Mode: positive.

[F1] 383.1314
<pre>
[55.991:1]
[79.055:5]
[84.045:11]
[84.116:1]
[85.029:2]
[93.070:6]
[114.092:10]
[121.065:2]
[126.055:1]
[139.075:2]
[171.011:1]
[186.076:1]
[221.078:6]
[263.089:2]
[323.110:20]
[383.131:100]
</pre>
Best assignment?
Fragments with one fitting formula: 126.055 C6H8NO2+, 121.065 C8H9O+, 114.092 C6H12NO+, 93.070 C7H9+, 85.029 C4H5O2+, 84.045 C4H6NO+, 79.055 C6H7+. Eluted at 2.3 min.

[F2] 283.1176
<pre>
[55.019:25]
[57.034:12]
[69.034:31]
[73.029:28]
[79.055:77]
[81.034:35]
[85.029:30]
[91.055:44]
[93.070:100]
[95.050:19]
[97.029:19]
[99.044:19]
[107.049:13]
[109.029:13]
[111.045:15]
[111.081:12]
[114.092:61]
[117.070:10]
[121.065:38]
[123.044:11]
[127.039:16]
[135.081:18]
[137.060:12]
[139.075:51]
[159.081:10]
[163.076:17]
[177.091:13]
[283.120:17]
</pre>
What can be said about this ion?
Fragments with one fitting formula: 137.060 C8H9O2+, 135.081 C9H11O+, 123.044 C7H7O2+, 121.065 C8H9O+, 117.070 C9H9+, 114.092 C6H12NO+, 111.081 C7H11O+, 111.045 C6H7O2+, 109.029 C6H5O2+, 107.049 C7H7O+, 99.044 C5H7O2+, 97.029 C5H5O2+, 95.050 C6H7O+, 93.070 C7H9+, 91.055 C7H7+, 85.029 C4H5O2+, 81.034 C5H5O+, 79.055 C6H7+, 73.029 C3H5O2+, 69.034 C4H5O+, 55.019 C3H3O+. Eluted at 2.3 min.

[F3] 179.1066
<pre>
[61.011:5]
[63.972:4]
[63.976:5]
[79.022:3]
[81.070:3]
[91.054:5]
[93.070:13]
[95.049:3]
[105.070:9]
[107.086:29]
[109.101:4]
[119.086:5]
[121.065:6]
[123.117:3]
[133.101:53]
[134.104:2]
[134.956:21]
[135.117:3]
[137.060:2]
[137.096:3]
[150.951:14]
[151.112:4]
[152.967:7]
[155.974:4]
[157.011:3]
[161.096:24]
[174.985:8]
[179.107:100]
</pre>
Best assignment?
Fragments with one fitting formula: 121.065 C8H9O+, 119.086 C9H11+, 109.101 C8H13+, 107.086 C8H11+, 105.070 C8H9+, 95.049 C6H7O+, 93.070 C7H9+, 91.054 C7H7+. Eluted at 2.3 min.

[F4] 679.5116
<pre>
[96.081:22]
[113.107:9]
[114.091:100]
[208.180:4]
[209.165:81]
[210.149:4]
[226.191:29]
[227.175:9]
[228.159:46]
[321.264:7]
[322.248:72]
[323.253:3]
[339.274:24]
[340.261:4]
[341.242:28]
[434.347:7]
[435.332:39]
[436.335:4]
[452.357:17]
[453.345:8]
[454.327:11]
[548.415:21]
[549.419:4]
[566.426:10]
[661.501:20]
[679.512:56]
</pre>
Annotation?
Fragments with one fitting formula: 114.091 C6H12NO+, 113.107 C6H13N2+, 96.081 C6H10N+. Eluted at 2.3 min.

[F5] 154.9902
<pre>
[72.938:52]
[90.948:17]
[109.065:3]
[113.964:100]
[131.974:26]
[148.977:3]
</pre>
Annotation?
Likely inorganic or metal-containing ion. Eluted at 2.3 min.

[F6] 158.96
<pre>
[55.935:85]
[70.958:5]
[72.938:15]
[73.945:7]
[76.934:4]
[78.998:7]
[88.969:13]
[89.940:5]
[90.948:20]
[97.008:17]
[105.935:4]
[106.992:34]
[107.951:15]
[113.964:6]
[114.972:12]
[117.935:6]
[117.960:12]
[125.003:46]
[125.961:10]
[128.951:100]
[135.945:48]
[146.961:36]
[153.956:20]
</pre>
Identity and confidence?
Likely inorganic or metal-containing ion. Eluted at 2.3 min.

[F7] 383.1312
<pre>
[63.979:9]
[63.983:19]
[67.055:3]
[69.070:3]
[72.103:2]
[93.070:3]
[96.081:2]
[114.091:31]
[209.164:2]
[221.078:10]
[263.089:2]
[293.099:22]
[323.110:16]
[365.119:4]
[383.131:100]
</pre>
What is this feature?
Fragments with one fitting formula: 114.091 C6H12NO+, 96.081 C6H10N+, 93.070 C7H9+, 69.070 C5H9+. Eluted at 2.4 min.

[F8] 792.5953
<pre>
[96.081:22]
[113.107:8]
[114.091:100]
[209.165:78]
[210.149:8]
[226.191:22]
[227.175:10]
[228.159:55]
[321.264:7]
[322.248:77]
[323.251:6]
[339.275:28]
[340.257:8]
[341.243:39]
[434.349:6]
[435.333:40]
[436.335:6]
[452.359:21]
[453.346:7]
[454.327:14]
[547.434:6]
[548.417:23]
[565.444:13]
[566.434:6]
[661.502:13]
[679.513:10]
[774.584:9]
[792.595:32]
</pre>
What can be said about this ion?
Fragments with one fitting formula: 114.091 C6H12NO+, 113.107 C6H13N2+, 96.081 C6H10N+. Eluted at 2.4 min.

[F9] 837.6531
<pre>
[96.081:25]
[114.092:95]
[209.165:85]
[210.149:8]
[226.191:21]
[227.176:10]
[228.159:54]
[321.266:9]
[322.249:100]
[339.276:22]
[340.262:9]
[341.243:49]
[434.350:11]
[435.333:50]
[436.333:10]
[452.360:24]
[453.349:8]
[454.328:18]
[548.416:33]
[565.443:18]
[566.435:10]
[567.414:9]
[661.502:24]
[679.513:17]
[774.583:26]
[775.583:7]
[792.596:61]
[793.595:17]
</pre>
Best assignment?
Fragments with one fitting formula: 114.092 C6H12NO+, 96.081 C6H10N+. Eluted at 2.4 min.

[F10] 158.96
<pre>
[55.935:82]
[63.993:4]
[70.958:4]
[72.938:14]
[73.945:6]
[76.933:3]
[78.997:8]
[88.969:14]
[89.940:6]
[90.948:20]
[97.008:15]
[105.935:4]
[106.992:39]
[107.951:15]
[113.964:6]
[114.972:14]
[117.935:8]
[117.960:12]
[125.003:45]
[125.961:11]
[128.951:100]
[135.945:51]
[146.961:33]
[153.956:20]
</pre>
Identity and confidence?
Likely inorganic or metal-containing ion. Eluted at 2.4 min.

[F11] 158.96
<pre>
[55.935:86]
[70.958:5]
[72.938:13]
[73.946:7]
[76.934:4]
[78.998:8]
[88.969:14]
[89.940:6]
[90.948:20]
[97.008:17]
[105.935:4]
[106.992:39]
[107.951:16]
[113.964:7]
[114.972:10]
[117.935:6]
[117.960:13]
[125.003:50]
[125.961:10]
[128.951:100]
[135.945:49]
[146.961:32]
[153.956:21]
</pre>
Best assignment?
Likely inorganic or metal-containing ion. Eluted at 2.5 min.

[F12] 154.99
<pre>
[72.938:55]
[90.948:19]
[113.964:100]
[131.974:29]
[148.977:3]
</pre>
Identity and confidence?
Likely inorganic or metal-containing ion. Eluted at 2.5 min.

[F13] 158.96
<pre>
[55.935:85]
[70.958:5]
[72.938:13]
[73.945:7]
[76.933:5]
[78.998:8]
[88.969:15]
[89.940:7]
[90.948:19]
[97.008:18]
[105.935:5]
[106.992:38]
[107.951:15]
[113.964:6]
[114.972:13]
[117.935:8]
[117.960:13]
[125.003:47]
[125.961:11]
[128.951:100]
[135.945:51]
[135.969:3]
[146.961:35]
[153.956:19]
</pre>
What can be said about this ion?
Likely inorganic or metal-containing ion. Eluted at 2.6 min.

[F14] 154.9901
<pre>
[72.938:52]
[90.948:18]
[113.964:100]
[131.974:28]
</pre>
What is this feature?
Likely inorganic or metal-containing ion. Eluted at 2.6 min.

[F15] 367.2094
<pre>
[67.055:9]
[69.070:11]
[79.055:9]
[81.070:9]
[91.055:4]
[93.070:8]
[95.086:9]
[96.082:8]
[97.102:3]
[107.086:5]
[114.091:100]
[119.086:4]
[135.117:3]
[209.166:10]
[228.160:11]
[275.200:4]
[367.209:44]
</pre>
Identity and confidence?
Fragments with one fitting formula: 114.091 C6H12NO+, 96.082 C6H10N+, 95.086 C7H11+, 93.070 C7H9+, 81.070 C6H9+, 79.055 C6H7+, 69.070 C5H9+, 67.055 C5H7+. Eluted at 2.6 min.

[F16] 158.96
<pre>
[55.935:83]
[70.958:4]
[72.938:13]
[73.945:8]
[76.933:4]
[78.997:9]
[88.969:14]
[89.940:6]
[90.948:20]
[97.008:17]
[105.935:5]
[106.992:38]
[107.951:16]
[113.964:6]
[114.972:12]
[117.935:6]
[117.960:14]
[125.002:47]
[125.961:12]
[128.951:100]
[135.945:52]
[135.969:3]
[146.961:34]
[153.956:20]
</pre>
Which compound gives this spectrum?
Likely inorganic or metal-containing ion. Eluted at 2.6 min.

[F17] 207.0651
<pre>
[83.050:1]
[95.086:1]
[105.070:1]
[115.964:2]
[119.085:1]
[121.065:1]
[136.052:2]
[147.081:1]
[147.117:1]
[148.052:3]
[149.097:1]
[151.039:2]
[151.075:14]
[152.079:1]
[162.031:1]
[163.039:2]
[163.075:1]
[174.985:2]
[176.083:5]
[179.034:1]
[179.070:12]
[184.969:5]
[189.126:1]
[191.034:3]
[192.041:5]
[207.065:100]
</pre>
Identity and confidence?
No confident match or formula. Eluted at 2.6 min.

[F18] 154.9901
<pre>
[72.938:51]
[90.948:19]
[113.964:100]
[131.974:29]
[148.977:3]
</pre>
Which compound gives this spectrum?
Likely inorganic or metal-containing ion. Eluted at 2.7 min.

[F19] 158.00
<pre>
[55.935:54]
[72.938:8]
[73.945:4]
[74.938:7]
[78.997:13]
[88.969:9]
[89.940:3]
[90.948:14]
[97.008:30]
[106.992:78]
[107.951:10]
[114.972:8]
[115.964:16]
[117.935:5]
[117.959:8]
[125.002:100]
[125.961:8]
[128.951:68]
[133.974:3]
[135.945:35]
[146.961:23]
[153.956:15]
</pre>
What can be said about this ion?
Likely inorganic or metal-containing ion. Eluted at 2.7 min.

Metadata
Organism: Euphorbiaceae
MS platform: Q-Exactive Plus
Preparation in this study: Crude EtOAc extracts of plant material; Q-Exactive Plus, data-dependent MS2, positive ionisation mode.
Sample metadata: method: Q-Exactive Plus, ddMS2, positive mode; extract: ethyl acetate; material: plant crude extract; setting: New Caledonia
Study: New Caledonian Euphorbiaceae part1
Tags: euphorbiaceae, new-caledonia
MassIVE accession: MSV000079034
